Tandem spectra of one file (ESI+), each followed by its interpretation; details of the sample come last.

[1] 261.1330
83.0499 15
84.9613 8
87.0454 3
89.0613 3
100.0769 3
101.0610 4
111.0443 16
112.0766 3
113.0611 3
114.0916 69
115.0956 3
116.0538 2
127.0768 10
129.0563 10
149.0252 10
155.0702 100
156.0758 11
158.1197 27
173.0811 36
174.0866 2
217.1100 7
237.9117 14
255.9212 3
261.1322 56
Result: Likely magnesium adduct ion: MgC12H19N3O2+. (p = 0.65). Elutes at 0.5 min.

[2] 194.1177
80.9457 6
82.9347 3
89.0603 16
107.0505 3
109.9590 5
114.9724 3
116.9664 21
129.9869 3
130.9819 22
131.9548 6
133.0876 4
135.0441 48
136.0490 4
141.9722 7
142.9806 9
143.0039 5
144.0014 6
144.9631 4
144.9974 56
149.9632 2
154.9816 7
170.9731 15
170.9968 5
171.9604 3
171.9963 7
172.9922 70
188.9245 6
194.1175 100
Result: Best ion formula, uncertain: C11H16NO2+. Some main peaks are unassigned, so the spectrum may be mixed. Elutes at 0.5 min.

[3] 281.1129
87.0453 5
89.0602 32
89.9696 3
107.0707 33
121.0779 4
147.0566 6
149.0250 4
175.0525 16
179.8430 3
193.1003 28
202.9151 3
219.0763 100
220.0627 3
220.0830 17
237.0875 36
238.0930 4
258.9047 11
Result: Best ion formula, uncertain: C13H17N2O5+. A better scan would help confirm this. (p = 0.71). Elutes at 0.5 min.
Candidates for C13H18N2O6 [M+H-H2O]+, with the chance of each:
  Cc1ccc(NC(=O)OCCO)cc1NC(=O)OCCO 16%
  something else 84%
Fragment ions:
  237.0875 = C11H13N2O4+ (C2H4O lost)
  219.0763 = C11H11N2O3+ (C2H6O2 lost)
  175.0525 = C9H7N2O2+ (C4H10O3 lost)
  149.0250 = C8H5O3+ (C5H12N2O2 lost)
  147.0566 = C8H7N2O+ (C5H10O4 lost)
  107.0707 = C4H11O3+ (C9H6N2O2 lost)
  89.0602 = C4H9O2+ (C9H8N2O3 lost)
  87.0453 = C4H7O2+ (C9H10N2O3 lost)

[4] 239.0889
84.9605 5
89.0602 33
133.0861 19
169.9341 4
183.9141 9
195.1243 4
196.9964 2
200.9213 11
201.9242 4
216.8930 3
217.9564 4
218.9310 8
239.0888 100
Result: Likely inorganic or metal-containing ion. A better scan would help confirm this. (p = 0.78). Elutes at 0.4 min.

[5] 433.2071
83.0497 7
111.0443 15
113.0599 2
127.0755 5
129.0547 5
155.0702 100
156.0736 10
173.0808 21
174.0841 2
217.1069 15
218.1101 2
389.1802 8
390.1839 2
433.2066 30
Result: Tentatively 1,4,7,14,17,20-hexaoxacyclohexacosane-8,13,21,26-tetrone, O=C1CCCCC(=O)OCCOCCOC(=O)CCCCC(=O)OCCOCCO1 (C20H32O10, [M+H]+). (p = 0.67). Elutes at 0.5 min.
Candidates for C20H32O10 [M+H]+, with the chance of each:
  1,4,7,14,17,20-hexaoxacyclohexacosane-8,13,21,26-tetrone, O=C1CCCCC(=O)OCCOCCOC(=O)CCCCC(=O)OCCOCCO1 67%
  something else 33%
Fragment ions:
  433.2066 = precursor
  389.1802 = C18H29O9+ (C2H4O lost)
  217.1069 = C10H17O5+
  173.0808 = C8H13O4+
  129.0547 = C6H9O3+
  127.0755 = C7H11O2+
  111.0443 = C6H7O2+
  83.0497 = C5H7O+

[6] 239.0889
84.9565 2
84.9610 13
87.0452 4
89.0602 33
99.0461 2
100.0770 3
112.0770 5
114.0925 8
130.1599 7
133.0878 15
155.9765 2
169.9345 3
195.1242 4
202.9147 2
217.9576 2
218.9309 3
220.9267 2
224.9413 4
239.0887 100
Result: Likely inorganic or metal-containing ion. A better scan would help confirm this. (p = 0.78). Elutes at 0.4 min.

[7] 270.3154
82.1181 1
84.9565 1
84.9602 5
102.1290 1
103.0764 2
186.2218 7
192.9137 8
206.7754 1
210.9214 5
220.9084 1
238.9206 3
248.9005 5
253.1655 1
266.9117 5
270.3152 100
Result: The ion is C18H40N+. A better scan would help confirm this. Elutes at 0.5 min.

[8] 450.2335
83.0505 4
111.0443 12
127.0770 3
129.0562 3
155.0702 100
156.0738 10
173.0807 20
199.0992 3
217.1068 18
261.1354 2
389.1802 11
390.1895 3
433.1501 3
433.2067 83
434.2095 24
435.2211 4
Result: Likely 1,4,7,14,17,20-hexaoxacyclohexacosane-8,13,21,26-tetrone, O=C1CCCCC(=O)OCCOCCOC(=O)CCCCC(=O)OCCOCCO1 (C20H32O10, [M+NH4]+). Likely class: Carboxylic acids and derivatives. (p = 0.74). Elutes at 0.4 min.
Candidates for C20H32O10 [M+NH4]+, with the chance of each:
  1,4,7,14,17,20-hexaoxacyclohexacosane-8,13,21,26-tetrone, O=C1CCCCC(=O)OCCOCCOC(=O)CCCCC(=O)OCCOCCO1 74%
  something else 26%
Fragment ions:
  433.2067 = C20H33O10+ (NH3 lost)
  389.1802 = C18H29O9+ (C2H7NO lost)
  217.1068 = C10H17O5+
  173.0807 = C8H13O4+
  111.0443 = C6H7O2+
  83.0505 = C5H7O+

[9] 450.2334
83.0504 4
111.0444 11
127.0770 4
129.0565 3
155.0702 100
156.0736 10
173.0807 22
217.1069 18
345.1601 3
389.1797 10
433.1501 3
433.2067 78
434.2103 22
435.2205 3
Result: Likely 1,4,7,14,17,20-hexaoxacyclohexacosane-8,13,21,26-tetrone, O=C1CCCCC(=O)OCCOCCOC(=O)CCCCC(=O)OCCOCCO1 (C20H32O10, [M+NH4]+). Likely class: Carboxylic acids and derivatives. (p = 0.74). Elutes at 0.5 min.
Candidates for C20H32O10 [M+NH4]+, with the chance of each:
  1,4,7,14,17,20-hexaoxacyclohexacosane-8,13,21,26-tetrone, O=C1CCCCC(=O)OCCOCCOC(=O)CCCCC(=O)OCCOCCO1 74%
  something else 26%
Fragment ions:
  433.2067 = C20H33O10+ (NH3 lost)
  389.1797 = C18H29O9+ (C2H7NO lost)
  217.1069 = C10H17O5+
  173.0807 = C8H13O4+
  111.0444 = C6H7O2+

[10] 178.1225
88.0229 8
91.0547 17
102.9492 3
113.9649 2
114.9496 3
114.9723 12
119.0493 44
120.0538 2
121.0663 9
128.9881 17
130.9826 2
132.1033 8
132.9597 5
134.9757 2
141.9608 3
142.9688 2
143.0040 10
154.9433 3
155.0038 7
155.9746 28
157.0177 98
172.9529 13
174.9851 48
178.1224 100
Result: Best ion formula, uncertain: C11H16NO+. A better scan would help confirm this. Some main peaks are unassigned, so the spectrum may be mixed. Elutes at 0.5 min.

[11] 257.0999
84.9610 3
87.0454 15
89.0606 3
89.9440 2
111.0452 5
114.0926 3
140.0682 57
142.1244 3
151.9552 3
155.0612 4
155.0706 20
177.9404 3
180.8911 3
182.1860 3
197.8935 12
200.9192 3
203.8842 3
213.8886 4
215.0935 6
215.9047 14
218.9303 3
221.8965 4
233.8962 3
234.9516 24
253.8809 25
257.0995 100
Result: The ion is C10H18NaO6+. This ion alone may not settle the call. Elutes at 0.5 min.

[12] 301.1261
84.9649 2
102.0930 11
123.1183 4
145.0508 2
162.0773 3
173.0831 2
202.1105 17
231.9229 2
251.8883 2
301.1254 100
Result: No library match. No confident formula. Fragments with one fitting formula: 123.1183 C9H15+. Elutes at 0.5 min.

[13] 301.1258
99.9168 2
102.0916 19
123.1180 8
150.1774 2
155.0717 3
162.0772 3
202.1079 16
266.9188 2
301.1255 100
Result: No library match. No confident formula. Fragments with one fitting formula: 123.1180 C9H15+. Elutes at 0.4 min.

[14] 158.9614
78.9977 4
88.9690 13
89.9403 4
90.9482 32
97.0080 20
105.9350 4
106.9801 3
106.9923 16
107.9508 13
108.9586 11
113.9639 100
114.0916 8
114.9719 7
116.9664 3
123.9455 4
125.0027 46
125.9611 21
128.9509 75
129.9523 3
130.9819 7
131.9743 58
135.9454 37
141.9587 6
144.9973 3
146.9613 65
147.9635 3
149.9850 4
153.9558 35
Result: Likely inorganic or metal-containing ion. (p = 0.80). Elutes at 0.5 min.

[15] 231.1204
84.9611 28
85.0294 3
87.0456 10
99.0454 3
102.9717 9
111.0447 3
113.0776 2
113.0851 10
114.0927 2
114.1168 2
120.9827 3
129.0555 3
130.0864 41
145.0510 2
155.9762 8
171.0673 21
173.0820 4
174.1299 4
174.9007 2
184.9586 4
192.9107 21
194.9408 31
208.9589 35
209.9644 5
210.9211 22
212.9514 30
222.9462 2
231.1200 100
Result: Best ion formula, uncertain: C9H20NaO5+. A better scan would help confirm this. Some main peaks are unassigned, so the spectrum may be mixed. Elutes at 0.5 min.

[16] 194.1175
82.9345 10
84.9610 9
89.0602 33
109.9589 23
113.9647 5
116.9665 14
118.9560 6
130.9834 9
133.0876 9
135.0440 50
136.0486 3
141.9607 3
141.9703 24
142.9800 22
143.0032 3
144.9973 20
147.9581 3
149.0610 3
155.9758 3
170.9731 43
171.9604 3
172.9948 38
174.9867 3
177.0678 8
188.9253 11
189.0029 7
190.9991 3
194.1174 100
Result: Best ion formula, uncertain: C11H16NO2+. Some main peaks are unassigned, so the spectrum may be mixed. Elutes at 0.4 min.

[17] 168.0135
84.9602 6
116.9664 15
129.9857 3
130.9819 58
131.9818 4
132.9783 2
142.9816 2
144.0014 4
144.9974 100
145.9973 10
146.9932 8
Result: Likely inorganic or metal-containing ion. A better scan would help confirm this. (p = 0.77). Elutes at 0.5 min.

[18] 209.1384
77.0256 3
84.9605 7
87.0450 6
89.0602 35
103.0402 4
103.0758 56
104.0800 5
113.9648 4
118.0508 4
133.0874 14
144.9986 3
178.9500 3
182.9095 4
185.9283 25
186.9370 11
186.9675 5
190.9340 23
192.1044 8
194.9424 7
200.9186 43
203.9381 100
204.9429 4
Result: The ion is C9H21O5+. Some main peaks are unassigned, so the spectrum may be mixed. Elutes at 0.5 min.

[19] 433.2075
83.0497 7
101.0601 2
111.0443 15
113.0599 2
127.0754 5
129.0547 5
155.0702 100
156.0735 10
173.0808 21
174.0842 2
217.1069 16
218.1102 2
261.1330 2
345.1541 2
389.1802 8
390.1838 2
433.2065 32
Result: Tentatively 1,4,7,14,17,20-hexaoxacyclohexacosane-8,13,21,26-tetrone, O=C1CCCCC(=O)OCCOCCOC(=O)CCCCC(=O)OCCOCCO1 (C20H32O10, [M+H]+). Likely class: Carboxylic acids and derivatives. (p = 0.67). Elutes at 0.3 min.
Candidates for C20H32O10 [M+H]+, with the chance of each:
  1,4,7,14,17,20-hexaoxacyclohexacosane-8,13,21,26-tetrone, O=C1CCCCC(=O)OCCOCCOC(=O)CCCCC(=O)OCCOCCO1 67%
  something else 33%
Fragment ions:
  433.2065 = precursor
  389.1802 = C18H29O9+ (C2H4O lost)
  217.1069 = C10H17O5+
  173.0808 = C8H13O4+
  129.0547 = C6H9O3+
  127.0754 = C7H11O2+
  111.0443 = C6H7O2+
  83.0497 = C5H7O+

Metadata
Organism or sample type: Homo sapiens
Acquired on: Q Exactive
Study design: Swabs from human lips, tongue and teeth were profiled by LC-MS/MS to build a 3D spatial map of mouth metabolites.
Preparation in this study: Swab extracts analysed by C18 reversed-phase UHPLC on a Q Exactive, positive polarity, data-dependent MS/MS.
Method: C18 RP-UHPLC, Q Exactive, positive mode
Material: mouth swab
Project: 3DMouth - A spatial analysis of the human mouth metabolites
Keywords: Human, Swab, Mouth, Teeth
MassIVE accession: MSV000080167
